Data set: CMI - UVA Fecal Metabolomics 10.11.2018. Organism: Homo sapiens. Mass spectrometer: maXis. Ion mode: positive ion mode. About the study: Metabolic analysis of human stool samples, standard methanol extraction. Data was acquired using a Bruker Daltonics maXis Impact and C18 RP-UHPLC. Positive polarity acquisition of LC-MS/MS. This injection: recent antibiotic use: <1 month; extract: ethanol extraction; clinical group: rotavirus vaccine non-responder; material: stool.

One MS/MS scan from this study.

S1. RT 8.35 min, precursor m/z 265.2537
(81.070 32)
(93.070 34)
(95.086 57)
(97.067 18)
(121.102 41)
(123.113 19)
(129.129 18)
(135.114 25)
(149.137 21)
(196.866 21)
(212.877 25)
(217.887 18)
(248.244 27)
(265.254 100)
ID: Best ion formula, uncertain: C18H33O+.
